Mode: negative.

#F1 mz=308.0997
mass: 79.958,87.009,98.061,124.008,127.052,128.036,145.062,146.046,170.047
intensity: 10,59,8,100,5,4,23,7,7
The ion is C11H18NO9-. Some main peaks are unassigned, so the spectrum may be mixed. RT 74 s. Energy setting: 40.

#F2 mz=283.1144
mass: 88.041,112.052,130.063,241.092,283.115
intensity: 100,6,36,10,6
No formula scored well. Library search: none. RT 79 s. Energy setting: 40.

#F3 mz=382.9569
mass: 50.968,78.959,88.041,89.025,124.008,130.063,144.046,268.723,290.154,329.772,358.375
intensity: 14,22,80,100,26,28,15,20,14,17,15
No formula scored well. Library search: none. The spectrum may be mixed. RT 78 s. Energy setting: 40.

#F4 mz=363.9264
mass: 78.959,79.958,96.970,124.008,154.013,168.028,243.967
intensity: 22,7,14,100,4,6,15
Reads as inorganic or metal-containing ion. (p = 0.80). RT 73 s. Energy setting: 40.

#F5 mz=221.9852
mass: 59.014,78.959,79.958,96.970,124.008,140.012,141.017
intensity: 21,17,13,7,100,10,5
Losses from the precursor: H3PO4 to 124.008. No formula scored well. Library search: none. RT 77 s. Energy setting: 40.

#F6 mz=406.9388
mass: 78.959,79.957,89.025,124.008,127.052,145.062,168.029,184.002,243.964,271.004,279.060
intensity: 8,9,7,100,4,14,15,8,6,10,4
Ranked ion formulas (unconfirmed): C12H12BrN2O5S2-, score 0.11. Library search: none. RT 75 s. Energy setting: 40.

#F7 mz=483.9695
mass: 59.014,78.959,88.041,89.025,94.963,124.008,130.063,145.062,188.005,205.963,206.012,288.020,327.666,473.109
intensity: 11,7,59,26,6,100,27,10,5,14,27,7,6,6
No formula scored well. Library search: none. RT 77 s. Energy setting: 40.

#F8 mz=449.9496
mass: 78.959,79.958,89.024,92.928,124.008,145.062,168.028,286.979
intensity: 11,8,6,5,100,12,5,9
No formula scored well. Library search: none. RT 74 s. Energy setting: 40.

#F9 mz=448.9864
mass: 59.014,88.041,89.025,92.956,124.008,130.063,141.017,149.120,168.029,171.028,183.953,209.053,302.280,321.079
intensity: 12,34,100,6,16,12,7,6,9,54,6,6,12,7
No formula scored well. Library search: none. RT 78 s. Energy setting: 40.

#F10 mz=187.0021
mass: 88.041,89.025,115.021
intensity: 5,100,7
Losses from the precursor: H3PO4 to 89.025. Ranked ion formulas (unconfirmed): C3H8O7P-, score 0.69. Top candidate: [M-H]- of C3H9O7P. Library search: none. RT 77 s. Energy setting: 40.

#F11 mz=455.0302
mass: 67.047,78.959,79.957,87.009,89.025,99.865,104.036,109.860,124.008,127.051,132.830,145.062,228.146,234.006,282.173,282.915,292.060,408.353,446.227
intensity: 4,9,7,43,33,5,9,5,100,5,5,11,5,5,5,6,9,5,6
No formula scored well. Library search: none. RT 75 s. Energy setting: 40.

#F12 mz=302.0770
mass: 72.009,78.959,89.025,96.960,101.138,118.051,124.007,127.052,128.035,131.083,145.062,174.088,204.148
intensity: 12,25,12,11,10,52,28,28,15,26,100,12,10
No formula scored well. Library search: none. RT 77 s. Energy setting: 40.

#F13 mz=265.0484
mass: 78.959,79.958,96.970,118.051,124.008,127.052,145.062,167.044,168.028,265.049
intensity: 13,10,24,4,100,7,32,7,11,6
No formula scored well. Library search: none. The spectrum may be mixed. RT 76 s. Energy setting: 40.

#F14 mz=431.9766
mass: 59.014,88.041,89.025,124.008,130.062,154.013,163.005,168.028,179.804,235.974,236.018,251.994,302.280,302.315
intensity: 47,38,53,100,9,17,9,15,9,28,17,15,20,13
Ranked ion formulas (unconfirmed): C9H11N3O13PS-, score 0.15. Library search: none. RT 77 s. Energy setting: 40.

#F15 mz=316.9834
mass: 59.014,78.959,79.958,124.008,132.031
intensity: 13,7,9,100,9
Ranked ion formulas (unconfirmed): C11H10ClN2O3S2-, score 0.27. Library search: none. RT 75 s. Energy setting: 40.

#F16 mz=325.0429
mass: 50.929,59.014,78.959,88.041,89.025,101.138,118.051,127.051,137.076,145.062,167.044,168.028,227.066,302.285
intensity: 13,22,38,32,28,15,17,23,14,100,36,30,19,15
Losses from the precursor: H3PO4 to 227.066. No formula scored well. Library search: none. RT 77 s. Energy setting: 40.

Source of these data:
Organism: Mus musculus
Mass spectrometer: Thermo Q Exactive HF hybrid Orbitrap
Preparation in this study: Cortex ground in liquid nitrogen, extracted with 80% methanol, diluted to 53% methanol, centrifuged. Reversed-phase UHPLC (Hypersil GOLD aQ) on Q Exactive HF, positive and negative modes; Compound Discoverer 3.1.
Run details: genotype: FMR1 knockout; material: anterior cingulate cortex; treatment: KO; sample source: Anterior Cingulate Cortex
Study: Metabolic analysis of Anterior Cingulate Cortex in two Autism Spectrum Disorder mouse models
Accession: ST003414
